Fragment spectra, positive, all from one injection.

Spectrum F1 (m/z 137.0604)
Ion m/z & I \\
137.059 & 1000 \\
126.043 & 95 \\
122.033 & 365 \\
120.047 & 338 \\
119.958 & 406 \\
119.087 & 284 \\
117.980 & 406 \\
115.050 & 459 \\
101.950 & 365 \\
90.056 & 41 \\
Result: Best ion formula, uncertain: C8H9O2+. A better scan would help confirm this. RT = 2.3 min

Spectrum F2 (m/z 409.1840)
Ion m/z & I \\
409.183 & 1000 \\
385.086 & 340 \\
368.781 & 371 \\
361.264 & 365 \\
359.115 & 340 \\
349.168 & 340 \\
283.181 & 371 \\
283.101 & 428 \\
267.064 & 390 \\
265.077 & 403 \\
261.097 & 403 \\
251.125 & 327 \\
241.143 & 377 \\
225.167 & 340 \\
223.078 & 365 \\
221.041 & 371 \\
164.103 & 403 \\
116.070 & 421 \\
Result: Best ion formula, uncertain: C16H34KO9+. This ion alone may not settle the call. Much of the strong signal is not assigned to this ion. RT = 2.4 min

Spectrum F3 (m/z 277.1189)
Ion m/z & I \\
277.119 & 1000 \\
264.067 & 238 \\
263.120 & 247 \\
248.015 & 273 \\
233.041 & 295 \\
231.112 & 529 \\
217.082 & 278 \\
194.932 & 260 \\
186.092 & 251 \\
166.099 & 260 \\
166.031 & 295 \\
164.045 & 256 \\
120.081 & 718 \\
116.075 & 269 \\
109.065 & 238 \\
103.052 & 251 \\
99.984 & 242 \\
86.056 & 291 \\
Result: Best ion formula, uncertain: C14H17N2O4+. Much of the strong signal is not assigned to this ion. RT = 2.7 min

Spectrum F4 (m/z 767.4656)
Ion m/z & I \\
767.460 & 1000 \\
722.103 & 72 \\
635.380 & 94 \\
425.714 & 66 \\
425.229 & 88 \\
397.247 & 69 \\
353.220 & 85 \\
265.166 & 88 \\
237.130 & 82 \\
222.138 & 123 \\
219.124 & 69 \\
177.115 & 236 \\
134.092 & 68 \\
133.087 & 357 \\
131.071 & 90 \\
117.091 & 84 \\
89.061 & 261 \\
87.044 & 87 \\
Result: Likely HO-PEG17-OH, OCCOCCOCCOCCOCCOCCOCCOCCOCCOCCOCCOCCOCCOCCOCCOCCOCCO (C34H70O18, [M+H]+). Confidence 0.83. RT = 3.2 min.
Possible structures for C34H70O18 [M+H]+ (probability): HO-PEG17-OH, OCCOCCOCCOCCOCCOCCOCCOCCOCCOCCOCCOCCOCCOCCOCCOCCOCCO (83%); not listed (17%)
Fragment ions: 767.460 C34H71O18+ precursor; 635.380 C28H59O15+ loss of C6H12O3; 397.247 C18H37O9+; 353.220 C16H33O8+; 265.166 C12H25O6+; 219.124 C10H19O5+; 133.087 C6H13O3+; 131.071 C6H11O3+; 117.091 C6H13O2+; 89.061 C4H9O2+; 87.044 C4H7O2+

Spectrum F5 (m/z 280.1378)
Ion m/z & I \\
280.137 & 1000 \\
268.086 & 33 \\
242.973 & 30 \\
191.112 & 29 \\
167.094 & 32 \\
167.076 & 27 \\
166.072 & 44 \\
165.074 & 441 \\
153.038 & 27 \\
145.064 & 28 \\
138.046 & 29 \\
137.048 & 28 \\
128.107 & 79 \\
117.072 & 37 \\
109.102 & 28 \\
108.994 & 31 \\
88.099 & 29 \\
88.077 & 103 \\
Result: Likely 2-Methyl-4'-(methylthio)-2-morpholinopropiophenone, CSc1ccc(C(=O)C(C)(C)N2CCOCC2)cc1 (C15H21NO2S, [M+H]+). Confidence 0.76. RT = 3.3 min.
Possible structures for C15H21NO2S [M+H]+ (probability): 2-Methyl-4'-(methylthio)-2-morpholinopropiophenone, CSc1ccc(C(=O)C(C)(C)N2CCOCC2)cc1 (76%); not listed (24%)
Fragment ions: 280.137 C15H22NO2S+ precursor; 191.112 C9H19O2S+ loss of C6H3N; 165.074 C10H13S+ loss of C5H9NO2; 153.038 C8H9OS+ loss of C7H13NO; 145.064 C10H9O+ loss of C5H13NOS; 128.107 C7H14NO+ loss of C8H8OS; 117.072 C6H13S+ loss of C9H9NO2; 109.102 C8H13+ loss of C7H9NO2S; 88.077 C4H10NO+ loss of C11H12OS

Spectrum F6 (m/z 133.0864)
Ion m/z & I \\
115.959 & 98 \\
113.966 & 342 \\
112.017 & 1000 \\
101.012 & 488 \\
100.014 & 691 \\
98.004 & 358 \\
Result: Best ion formula, uncertain: C6H13O3+. Much of the strong signal is not assigned to this ion. RT = 4.2 min

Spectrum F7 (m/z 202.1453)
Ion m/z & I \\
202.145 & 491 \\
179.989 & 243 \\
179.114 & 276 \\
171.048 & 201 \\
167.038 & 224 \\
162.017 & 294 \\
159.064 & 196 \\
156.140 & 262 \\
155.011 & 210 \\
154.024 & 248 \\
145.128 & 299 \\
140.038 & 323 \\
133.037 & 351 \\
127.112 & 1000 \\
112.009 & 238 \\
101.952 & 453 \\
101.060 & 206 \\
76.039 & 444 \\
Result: Best ion formula, uncertain: C10H20NO3+. RT = 4.3 min

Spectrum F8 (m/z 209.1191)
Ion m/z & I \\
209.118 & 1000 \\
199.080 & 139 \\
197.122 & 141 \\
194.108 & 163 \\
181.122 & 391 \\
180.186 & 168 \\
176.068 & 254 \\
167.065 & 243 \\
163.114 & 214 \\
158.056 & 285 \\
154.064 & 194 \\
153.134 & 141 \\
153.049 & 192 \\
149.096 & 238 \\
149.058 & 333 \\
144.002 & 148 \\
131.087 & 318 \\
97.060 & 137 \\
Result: Best ion formula, uncertain: C12H17O3+. Much of the strong signal is not assigned to this ion. RT = 4.3 min

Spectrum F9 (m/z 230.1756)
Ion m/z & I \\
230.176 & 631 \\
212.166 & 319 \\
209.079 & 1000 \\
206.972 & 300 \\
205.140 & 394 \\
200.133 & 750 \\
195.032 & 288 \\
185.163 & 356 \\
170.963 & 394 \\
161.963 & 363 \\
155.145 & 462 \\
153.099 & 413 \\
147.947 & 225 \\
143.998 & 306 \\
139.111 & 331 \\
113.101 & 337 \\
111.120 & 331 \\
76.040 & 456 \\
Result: Best ion formula, uncertain: C12H24NO3+. Much of the strong signal is not assigned to this ion. RT = 4.7 min

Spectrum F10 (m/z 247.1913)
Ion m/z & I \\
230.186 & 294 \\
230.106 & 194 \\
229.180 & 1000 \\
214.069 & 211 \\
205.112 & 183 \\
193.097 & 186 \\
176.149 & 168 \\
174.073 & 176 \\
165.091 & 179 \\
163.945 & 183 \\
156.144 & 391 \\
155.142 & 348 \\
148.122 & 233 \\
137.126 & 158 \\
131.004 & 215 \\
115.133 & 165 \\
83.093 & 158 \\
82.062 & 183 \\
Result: Tentatively the lipid MG 10:0 (C13H26O4, [M+H]+). Much of the strong signal is not assigned to this ion. RT = 5.1 min

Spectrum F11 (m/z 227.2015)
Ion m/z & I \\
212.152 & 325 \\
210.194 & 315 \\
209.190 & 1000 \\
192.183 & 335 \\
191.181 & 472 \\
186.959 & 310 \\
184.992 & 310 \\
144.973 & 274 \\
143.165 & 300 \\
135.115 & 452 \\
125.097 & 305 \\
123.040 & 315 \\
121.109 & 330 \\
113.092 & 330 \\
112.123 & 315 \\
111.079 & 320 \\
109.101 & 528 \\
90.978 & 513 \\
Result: Best ion formula, uncertain: C14H27O2+. Much of the strong signal is not assigned to this ion. RT = 6.7 min

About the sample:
Species: Homo sapiens
Acquired on: maXis
Time: 4 months after first collection (Time2)
Method: maXis Impact, ESI positive
Material: hand skin swab
Extract: ethanol-water (1:1)
Title: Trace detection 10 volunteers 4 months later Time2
